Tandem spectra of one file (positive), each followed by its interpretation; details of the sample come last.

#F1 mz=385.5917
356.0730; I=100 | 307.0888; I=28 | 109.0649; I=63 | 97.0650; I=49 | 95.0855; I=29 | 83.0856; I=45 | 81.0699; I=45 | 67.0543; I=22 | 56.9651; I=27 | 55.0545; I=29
Low-mass fragments fit 109.0649 C7H9O+, 97.0650 C6H9O+, 95.0855 C7H11+, 83.0856 C6H11+, 81.0699 C6H9+, 67.0543 C5H7+, 55.0545 C4H7+. RT 6.0 min.

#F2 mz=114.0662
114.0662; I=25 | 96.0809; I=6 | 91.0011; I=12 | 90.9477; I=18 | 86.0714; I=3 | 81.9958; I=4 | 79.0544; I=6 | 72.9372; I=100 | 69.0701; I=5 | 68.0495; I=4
Best ion formula, uncertain: C4H8N3O+. Some main peaks are unassigned, so the spectrum may be mixed. RT 6.0 min.

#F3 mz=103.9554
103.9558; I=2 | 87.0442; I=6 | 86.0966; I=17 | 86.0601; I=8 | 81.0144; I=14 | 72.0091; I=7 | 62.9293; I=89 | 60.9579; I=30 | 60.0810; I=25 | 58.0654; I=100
Unassigned. RT 6.0 min.

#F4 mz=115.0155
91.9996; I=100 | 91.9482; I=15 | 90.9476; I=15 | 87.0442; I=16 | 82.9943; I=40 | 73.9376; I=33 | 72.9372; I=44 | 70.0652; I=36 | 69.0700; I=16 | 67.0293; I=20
Low-mass fragments fit 67.0293 C3H3N2+. RT 6.0 min.

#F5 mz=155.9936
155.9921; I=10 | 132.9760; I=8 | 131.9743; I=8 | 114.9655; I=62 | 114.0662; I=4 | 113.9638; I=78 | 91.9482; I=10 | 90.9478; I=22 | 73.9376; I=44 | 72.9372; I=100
Likely inorganic or metal-containing ion. Estimated probability 0.80. RT 6.1 min.

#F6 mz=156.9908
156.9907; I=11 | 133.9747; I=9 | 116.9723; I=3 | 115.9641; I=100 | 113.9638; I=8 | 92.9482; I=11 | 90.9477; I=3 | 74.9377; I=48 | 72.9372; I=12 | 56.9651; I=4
Likely inorganic or metal-containing ion. Estimated probability 0.80. RT 6.1 min.

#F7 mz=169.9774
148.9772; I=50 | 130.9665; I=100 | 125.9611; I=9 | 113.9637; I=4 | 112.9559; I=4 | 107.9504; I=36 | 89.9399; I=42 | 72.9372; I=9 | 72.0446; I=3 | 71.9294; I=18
Likely iron adduct ion: FeC4H6N2O2+. Estimated probability 0.93. RT 6.1 min.

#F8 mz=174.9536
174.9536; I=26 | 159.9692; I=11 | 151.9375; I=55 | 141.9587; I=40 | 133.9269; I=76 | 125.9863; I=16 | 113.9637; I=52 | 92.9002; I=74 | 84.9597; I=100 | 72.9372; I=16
Likely inorganic or metal-containing ion. Estimated probability 0.80. RT 6.1 min.

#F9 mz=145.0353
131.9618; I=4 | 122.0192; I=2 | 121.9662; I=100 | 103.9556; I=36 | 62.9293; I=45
Likely inorganic or metal-containing ion. A better scan would help confirm this. Estimated probability 0.78. RT 6.1 min.

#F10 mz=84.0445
84.0444; I=100 "precursor" | 69.0574; I=1 | 67.0544; I=1 | 56.0498; I=35 "C3H6N+ loss of CO" | 55.0546; I=2 | 53.0026; I=1
Ion C4H6NO+, likely [M+H]+ of C4H5NO; structure open. Estimated probability 0.80. RT 6.1 min.

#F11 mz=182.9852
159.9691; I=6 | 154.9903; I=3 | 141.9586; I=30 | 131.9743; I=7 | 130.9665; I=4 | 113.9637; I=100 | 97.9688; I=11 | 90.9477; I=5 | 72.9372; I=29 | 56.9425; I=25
Likely inorganic or metal-containing ion. Estimated probability 0.80. RT 6.1 min.

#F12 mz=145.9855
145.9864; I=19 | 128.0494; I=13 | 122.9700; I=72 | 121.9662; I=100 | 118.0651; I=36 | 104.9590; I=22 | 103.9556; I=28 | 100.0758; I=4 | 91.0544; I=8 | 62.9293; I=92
Likely inorganic or metal-containing ion. Estimated probability 0.80. RT 6.1 min.

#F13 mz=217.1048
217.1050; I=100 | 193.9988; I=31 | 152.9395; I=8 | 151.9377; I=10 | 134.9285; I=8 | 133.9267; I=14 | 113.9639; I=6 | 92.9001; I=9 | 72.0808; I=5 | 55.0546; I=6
Best ion formula, uncertain: C8H18NaO5+. A better scan would help confirm this. RT 6.2 min.

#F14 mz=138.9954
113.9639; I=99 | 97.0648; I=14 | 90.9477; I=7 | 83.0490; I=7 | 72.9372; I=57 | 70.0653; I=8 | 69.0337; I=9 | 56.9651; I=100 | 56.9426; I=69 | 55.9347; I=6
Likely inorganic or metal-containing ion. Estimated probability 0.80. RT 6.2 min.

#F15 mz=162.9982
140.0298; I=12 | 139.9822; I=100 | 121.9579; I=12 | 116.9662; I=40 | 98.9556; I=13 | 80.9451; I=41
Likely inorganic or metal-containing ion. Estimated probability 0.80. RT 6.2 min.

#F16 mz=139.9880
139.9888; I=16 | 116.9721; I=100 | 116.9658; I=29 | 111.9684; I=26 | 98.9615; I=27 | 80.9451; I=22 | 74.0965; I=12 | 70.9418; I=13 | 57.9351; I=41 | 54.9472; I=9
Likely inorganic or metal-containing ion. A better scan would help confirm this. Estimated probability 0.78. RT 6.2 min.

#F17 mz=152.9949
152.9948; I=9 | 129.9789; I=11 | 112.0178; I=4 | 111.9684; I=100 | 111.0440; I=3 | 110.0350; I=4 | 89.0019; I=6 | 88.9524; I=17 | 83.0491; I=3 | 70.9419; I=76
Likely inorganic or metal-containing ion. A better scan would help confirm this. Estimated probability 0.78. RT 6.2 min.

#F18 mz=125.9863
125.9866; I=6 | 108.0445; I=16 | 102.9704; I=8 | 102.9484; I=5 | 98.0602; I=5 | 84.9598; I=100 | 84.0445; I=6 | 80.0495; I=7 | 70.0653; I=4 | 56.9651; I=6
Likely calcium adduct ion: CaC3H4NO2+. Estimated probability 0.65. RT 6.2 min.

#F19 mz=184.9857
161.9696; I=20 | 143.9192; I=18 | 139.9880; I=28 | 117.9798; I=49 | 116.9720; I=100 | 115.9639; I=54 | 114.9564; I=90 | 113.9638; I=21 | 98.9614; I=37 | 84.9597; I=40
Likely inorganic or metal-containing ion. Estimated probability 0.80. RT 6.2 min.

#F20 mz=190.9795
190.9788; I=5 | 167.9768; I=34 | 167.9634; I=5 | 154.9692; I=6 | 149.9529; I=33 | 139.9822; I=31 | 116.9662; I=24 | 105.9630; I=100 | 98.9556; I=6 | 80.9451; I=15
Likely inorganic or metal-containing ion. Estimated probability 0.80. RT 6.2 min.

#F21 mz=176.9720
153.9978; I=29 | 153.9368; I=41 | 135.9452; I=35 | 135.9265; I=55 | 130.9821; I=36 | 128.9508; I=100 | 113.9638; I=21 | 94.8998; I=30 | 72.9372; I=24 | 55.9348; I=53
Likely inorganic or metal-containing ion. Estimated probability 0.80. RT 6.2 min.

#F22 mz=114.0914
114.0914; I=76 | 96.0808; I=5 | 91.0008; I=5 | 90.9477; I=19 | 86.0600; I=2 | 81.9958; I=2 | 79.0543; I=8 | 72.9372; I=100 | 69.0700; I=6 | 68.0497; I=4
Best ion formula, uncertain: C6H12NO+. Some main peaks are unassigned, so the spectrum may be mixed. RT 6.2 min.

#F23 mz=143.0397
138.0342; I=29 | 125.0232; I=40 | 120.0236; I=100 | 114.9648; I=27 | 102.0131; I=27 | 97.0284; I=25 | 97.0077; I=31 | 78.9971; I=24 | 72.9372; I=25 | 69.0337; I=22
Low-mass fragments fit 69.0337 C4H5O+. RT 6.2 min.

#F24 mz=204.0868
144.0658; I=25 "C6H10NO3+ loss of C2H4O2" | 143.0017; I=17 | 139.9823; I=100 | 138.0550; I=71 "C7H8NO2+ loss of CH6O3" | 126.0550; I=50 "C6H8NO2+ loss of C2H6O3" | 116.9659; I=18 | 84.0444; I=56 "C4H6NO+ loss of C4H8O4" | 80.9451; I=23 | 69.0336; I=31 "C4H5O+ loss of C4H9NO4" | 60.0446; I=23 "C2H6NO+ loss of C6H8O4"
Ion formula C8H14NO5+; adduct and structure open. Class: Organooxygen compounds. Estimated probability 1.00. RT 6.2 min.

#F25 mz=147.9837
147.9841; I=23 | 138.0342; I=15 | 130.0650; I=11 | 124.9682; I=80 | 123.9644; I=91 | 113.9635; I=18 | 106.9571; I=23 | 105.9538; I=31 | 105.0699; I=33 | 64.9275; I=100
Likely inorganic or metal-containing ion. Estimated probability 0.80. RT 6.2 min.

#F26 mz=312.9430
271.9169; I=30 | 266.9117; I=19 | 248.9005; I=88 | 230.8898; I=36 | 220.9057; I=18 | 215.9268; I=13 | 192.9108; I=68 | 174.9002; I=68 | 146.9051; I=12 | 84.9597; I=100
Likely inorganic or metal-containing ion. Estimated probability 0.80. RT 6.2 min.

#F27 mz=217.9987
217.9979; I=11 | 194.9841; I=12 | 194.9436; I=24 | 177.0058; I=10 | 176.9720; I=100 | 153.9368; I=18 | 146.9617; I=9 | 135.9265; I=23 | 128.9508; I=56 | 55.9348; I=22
Likely inorganic or metal-containing ion. Estimated probability 0.80. RT 6.2 min.

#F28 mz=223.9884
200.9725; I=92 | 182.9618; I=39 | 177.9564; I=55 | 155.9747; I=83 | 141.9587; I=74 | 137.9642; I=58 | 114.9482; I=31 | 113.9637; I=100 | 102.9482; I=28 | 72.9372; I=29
Likely inorganic or metal-containing ion. Estimated probability 0.80. RT 6.2 min.

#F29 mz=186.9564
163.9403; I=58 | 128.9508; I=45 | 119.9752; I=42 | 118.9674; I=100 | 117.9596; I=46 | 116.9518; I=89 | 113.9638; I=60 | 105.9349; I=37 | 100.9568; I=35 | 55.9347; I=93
Likely inorganic or metal-containing ion. Estimated probability 0.80. RT 6.2 min.

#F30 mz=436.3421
281.8032; I=3 | 168.0680; I=3 | 167.0340; I=14 "C8H7O4+" | 160.9714; I=4 | 149.0233; I=100 "C8H5O3+" | 130.1674; I=4 | 71.0855; I=14 "C5H11+" | 61.9125; I=3 | 57.0702; I=13 "C4H9+"
Ion C26H46NO4+, likely [M+NH4]+ of C26H42O4; structure open. Class: Benzene and substituted derivatives. Estimated probability 0.92. RT 6.2 min.
Structure candidates for C26H42O4 [M+NH4]+, most likely first: Dinonyl phthalate, CCCCCCCCCOC(=O)c1ccccc1C(=O)OCCCCCCCCC, p=11%; Octyl decyl phthalate, CCCCCCCCCCOC(=O)c1ccccc1C(=O)OCCCCCCCC, p=5%; 1-O-heptyl 2-O-undecyl benzene-1,2-dicarboxylate, CCCCCCCCCCCOC(=O)c1ccccc1C(=O)OCCCCCCC, p=4%; bis(2-ethylheptyl) benzene-1,2-dicarboxylate, CCCCCC(CC)COC(=O)c1ccccc1C(=O)OCC(CC)CCCCC, p=3%; none of these, p=77%

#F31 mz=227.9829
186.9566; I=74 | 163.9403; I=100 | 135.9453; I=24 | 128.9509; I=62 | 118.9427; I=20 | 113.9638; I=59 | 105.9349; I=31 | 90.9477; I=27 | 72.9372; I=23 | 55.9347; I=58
Likely inorganic or metal-containing ion. Estimated probability 0.80. RT 6.3 min.

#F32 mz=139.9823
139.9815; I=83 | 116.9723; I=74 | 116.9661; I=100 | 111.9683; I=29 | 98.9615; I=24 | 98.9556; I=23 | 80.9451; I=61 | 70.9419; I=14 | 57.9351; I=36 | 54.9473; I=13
Likely inorganic or metal-containing ion. Estimated probability 0.80. RT 6.3 min.

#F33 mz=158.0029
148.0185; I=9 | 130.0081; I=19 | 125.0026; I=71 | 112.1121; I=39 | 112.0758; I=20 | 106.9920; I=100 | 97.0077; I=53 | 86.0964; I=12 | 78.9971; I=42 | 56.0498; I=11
Losses from the precursor: CO to 130.0081. RT 6.3 min.

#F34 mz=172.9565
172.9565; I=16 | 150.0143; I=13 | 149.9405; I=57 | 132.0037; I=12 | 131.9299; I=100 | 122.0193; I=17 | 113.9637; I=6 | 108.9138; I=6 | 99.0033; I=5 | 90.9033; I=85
Likely inorganic or metal-containing ion. Estimated probability 0.80. RT 6.3 min.

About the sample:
MS platform: Q Exactive
Run type: blank
Method: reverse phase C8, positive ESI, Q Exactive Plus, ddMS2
Data set: Mice GIMap Large-Intestine Positive
MassIVE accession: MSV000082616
